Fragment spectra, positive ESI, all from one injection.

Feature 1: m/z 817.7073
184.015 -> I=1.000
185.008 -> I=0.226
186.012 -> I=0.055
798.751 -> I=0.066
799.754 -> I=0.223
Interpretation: Tentative composition C47H96N2O6P+. What was isolated is the M+2 isotope of that ion. Retention 1481 s.

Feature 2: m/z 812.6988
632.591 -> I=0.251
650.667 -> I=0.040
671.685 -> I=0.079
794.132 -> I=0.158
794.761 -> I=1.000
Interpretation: Tentative composition C48H94NO8+. This scan alone may not settle the call. Some main peaks are unassigned, so the spectrum may be mixed. Retention 1481 s.

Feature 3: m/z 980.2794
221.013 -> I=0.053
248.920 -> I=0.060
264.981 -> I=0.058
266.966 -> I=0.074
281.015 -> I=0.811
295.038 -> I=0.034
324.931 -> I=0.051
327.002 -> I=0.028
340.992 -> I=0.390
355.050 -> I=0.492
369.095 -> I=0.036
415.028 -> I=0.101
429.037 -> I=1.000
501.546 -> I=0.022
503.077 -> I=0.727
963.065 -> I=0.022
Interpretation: Reads as siloxane background ion. This scan alone may not settle the call. Retention 1487 s.

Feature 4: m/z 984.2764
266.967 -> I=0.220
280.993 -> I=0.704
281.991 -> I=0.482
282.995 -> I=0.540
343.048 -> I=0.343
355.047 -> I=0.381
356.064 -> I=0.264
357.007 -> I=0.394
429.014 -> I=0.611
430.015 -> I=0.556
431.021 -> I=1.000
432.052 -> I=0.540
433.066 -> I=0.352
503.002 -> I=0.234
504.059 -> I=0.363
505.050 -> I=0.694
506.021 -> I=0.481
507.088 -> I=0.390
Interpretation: Reads as siloxane background ion. This scan alone may not settle the call. Retention 1490 s.

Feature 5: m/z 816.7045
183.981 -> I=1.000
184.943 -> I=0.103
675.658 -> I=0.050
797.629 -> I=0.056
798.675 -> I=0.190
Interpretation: Tentative composition C47H96N2O6P+. What was isolated is the M+1 isotope of that ion. Retention 1491 s.

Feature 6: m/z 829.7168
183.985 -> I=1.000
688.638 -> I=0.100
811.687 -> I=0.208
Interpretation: Tentative composition C48H98N2O6P+. This scan alone may not settle the call. Some main peaks are unassigned, so the spectrum may be mixed. Retention 1497 s.

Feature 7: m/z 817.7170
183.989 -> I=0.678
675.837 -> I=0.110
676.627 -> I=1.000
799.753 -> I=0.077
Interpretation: Probably PE-Cer 45:0;O2, C47H97N2O6P, as [M+H]+. This scan alone may not settle the call. Retention 1500 s.

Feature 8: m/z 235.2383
118.123 -> I=1.000 [C6H16NO+]
132.139 -> I=0.056 [C7H18NO+]
135.914 -> I=0.022
160.180 -> I=0.020
191.022 -> I=0.020
197.236 -> I=0.021
Interpretation: Tentative composition C12H31N2O2+. Retention 1503 s.

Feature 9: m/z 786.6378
294.343 -> I=0.027
339.317 -> I=0.029
364.259 -> I=0.092
392.294 -> I=1.000 [C20H43NO4P+]
395.321 -> I=0.349
420.347 -> I=0.032
423.316 -> I=0.048
448.336 -> I=0.146
768.653 -> I=0.175
Interpretation: Probably PE O-40:2, C45H88NO7P, as [M+H]+. This scan alone may not settle the call. Retention 1503 s.

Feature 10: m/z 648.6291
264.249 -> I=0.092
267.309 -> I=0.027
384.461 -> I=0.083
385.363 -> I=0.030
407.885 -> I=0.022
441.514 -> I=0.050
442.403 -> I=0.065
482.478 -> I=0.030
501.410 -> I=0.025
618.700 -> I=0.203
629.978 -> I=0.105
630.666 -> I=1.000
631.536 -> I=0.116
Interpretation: Ion formula C42H82NO3+; adduct and structure open. This scan alone may not settle the call. Some main peaks are unassigned, so the spectrum may be mixed. Retention 1505 s.

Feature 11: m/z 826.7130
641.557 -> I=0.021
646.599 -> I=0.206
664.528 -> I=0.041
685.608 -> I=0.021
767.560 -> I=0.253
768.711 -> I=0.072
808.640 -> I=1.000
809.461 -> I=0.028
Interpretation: Tentative composition C49H96NO8+. This scan alone may not settle the call. Some main peaks are unassigned, so the spectrum may be mixed. Retention 1506 s.

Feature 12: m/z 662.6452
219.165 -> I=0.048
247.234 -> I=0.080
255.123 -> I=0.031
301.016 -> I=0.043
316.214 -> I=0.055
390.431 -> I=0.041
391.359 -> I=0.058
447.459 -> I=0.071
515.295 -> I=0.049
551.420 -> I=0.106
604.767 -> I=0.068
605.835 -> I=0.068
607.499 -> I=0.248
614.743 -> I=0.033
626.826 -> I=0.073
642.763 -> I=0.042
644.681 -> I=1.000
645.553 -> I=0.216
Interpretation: Tentative composition C43H84NO3+. This scan alone may not settle the call. Some main peaks are unassigned, so the spectrum may be mixed. Retention 1508 s.

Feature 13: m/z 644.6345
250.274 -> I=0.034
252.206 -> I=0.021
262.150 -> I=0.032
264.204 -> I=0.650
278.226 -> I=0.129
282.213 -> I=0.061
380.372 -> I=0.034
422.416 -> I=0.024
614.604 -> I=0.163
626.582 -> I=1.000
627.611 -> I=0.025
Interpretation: Ion formula C43H82NO2+; adduct and structure open. This scan alone may not settle the call. Some main peaks are unassigned, so the spectrum may be mixed. Retention 1509 s.

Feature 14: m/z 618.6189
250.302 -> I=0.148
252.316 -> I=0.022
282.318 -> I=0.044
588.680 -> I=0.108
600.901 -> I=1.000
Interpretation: Ion formula C41H80NO2+; adduct and structure open. This scan alone may not settle the call. Some main peaks are unassigned, so the spectrum may be mixed. Retention 1511 s.

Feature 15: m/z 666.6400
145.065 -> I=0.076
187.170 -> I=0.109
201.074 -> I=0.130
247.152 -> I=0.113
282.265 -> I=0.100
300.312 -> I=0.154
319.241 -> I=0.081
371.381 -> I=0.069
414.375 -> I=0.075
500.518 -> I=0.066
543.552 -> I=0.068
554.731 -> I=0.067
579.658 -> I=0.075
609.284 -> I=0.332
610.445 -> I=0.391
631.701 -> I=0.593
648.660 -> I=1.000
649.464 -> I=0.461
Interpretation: Tentative composition C42H84NO4+. Some main peaks are unassigned, so the spectrum may be mixed. Retention 1511 s.

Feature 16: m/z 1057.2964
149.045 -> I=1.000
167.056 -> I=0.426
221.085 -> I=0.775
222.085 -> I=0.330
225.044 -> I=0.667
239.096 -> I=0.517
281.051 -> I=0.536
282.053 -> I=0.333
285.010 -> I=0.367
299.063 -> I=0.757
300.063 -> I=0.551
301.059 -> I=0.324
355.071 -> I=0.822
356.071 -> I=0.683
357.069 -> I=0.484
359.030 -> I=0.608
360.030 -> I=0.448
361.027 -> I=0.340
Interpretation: Small ions: 149.045 C5H9O5+. No confident formula. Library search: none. Retention 1515 s.

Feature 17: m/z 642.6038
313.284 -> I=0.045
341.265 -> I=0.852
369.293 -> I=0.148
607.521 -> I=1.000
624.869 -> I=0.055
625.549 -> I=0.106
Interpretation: Tentative composition C39H80NO5+. Some main peaks are unassigned, so the spectrum may be mixed. Retention 1519 s.

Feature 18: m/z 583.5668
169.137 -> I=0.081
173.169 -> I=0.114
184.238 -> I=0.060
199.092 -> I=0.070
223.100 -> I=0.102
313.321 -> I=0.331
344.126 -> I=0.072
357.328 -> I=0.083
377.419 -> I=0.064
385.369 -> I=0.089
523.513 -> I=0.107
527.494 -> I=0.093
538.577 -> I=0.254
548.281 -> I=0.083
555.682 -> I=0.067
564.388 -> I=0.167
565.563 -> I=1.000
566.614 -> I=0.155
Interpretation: Ion formula C37H75O4+; adduct and structure open. This scan alone may not settle the call. Retention 1520 s.

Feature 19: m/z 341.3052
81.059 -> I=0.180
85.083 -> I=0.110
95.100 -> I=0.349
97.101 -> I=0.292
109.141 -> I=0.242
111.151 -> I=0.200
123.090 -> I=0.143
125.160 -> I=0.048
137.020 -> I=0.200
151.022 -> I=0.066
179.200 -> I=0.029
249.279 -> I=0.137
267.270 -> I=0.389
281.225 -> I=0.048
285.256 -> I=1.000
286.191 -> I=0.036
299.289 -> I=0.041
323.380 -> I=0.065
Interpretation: Tentative composition C21H41O3+. Retention 1521 s.

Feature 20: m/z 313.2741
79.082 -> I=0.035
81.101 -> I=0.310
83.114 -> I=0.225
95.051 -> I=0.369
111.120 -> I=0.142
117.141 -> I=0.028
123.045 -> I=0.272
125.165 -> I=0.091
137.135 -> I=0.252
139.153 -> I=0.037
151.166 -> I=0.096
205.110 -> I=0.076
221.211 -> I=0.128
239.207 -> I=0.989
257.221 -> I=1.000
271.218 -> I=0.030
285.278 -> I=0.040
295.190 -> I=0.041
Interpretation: Ion formula C19H37O3+; adduct and structure open. This scan alone may not settle the call. Some main peaks are unassigned, so the spectrum may be mixed. Retention 1522 s.

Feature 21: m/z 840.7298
261.203 -> I=0.026
358.928 -> I=0.023
448.317 -> I=0.023
472.416 -> I=0.023
640.642 -> I=0.033
642.651 -> I=0.051
655.427 -> I=0.071
659.743 -> I=0.031
660.775 -> I=0.413
678.912 -> I=0.075
699.644 -> I=0.049
763.625 -> I=0.087
781.125 -> I=0.036
781.728 -> I=0.213 [C49H97O6+]
793.667 -> I=0.182
797.349 -> I=0.033
822.695 -> I=1.000 [C50H94O8+•]
823.589 -> I=0.043
Interpretation: Probably HexCer 44:0;O3, C50H99NO9, as [M+H-H2O]+. Retention 1527 s.

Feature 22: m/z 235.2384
118.123 -> I=1.000 [C6H16NO+]
132.138 -> I=0.047 [C7H18NO+]
179.108 -> I=0.029
Interpretation: Ion formula C12H31N2O2+; adduct and structure open. This scan alone may not settle the call. Retention 1528 s.

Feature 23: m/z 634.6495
95.086 -> I=0.023
97.101 -> I=0.024
109.101 -> I=0.022
252.270 -> I=0.048 [C17H34N+]
253.273 -> I=0.044
264.269 -> I=0.365 [C18H34N+]
265.273 -> I=0.361
266.285 -> I=1.000 [C18H36N+]
282.280 -> I=0.072 [C18H36NO+]
283.283 -> I=0.084
284.296 -> I=0.190 [C18H38NO+]
368.389 -> I=0.282 [C24H50NO+]
616.640 -> I=0.534 [C42H82NO+]
634.650 -> I=0.037 [precursor]
Interpretation: Tentative composition C42H84NO2+. This scan alone may not settle the call. Retention 1530 s.

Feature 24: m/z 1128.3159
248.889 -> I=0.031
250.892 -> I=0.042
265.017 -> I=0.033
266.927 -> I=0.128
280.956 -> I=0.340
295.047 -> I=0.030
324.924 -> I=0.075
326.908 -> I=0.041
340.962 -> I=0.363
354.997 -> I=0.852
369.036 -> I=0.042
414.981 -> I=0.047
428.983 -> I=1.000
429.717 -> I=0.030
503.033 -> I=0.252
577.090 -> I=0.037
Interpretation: Reads as siloxane background ion. This scan alone may not settle the call. Retention 1537 s.

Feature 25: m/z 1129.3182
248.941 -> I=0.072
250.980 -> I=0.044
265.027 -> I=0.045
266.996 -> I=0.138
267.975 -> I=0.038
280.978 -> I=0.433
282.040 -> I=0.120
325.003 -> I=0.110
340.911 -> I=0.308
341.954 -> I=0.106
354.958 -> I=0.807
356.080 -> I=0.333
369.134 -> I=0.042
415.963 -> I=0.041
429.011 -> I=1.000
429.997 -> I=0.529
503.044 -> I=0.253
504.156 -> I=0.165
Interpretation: Reads as siloxane background ion. This scan alone may not settle the call. Retention 1547 s.

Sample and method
Organism or sample type: Homo sapiens
Mass spectrometer: LTQ Orbitrap Velos
Preparation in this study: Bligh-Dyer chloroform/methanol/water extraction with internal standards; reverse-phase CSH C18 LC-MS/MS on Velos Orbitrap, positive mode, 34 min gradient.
Sample: material: cells; strain: HEK293T-ACE2; treatment: mock infection
Dataset: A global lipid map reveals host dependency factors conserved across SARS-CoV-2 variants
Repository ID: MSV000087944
